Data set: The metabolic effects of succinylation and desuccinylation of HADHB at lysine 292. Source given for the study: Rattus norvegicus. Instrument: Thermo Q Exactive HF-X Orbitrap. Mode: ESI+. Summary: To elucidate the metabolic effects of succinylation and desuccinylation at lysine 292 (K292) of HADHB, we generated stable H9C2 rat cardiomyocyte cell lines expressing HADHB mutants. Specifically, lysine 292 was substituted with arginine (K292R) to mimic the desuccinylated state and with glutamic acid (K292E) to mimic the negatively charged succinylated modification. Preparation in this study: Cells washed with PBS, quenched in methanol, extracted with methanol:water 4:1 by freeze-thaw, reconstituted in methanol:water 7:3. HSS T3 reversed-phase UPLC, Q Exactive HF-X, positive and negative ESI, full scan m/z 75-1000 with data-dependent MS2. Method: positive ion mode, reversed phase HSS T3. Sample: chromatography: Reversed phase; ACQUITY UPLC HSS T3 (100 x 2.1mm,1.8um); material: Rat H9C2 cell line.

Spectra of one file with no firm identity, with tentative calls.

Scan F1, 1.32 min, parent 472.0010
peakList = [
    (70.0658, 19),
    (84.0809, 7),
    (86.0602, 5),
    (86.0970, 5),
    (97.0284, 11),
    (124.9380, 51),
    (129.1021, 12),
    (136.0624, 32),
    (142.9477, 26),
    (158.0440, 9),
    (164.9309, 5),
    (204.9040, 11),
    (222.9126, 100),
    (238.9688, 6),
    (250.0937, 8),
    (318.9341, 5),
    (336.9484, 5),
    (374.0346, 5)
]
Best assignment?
By mass alone: 136.0624 C5H6N5+, 86.0602 C4H8NO+, 84.0809 C5H10N+, 70.0658 C4H8N+. No confident formula. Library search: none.

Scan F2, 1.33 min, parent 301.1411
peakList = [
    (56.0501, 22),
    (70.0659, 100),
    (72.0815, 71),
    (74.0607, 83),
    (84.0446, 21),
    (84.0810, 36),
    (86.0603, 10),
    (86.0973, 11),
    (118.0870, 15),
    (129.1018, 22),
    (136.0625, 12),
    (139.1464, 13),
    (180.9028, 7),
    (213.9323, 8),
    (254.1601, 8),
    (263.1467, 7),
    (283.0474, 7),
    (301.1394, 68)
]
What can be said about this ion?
By mass alone: 136.0625 C5H6N5+, 118.0870 C5H12NO2+, 86.0973 C5H12N+, 86.0603 C4H8NO+, 84.0810 C5H10N+, 84.0446 C4H6NO+, 74.0607 C3H8NO+, 72.0815 C4H10N+, 70.0659 C4H8N+, 56.0501 C3H6N+. No confident formula. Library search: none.

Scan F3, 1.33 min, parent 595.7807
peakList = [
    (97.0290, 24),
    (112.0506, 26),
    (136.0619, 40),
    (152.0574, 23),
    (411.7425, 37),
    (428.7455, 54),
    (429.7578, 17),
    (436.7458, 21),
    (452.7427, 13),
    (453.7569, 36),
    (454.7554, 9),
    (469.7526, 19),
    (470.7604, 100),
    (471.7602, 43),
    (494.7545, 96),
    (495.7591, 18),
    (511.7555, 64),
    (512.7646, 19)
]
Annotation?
Reads as inorganic or metal-containing ion.
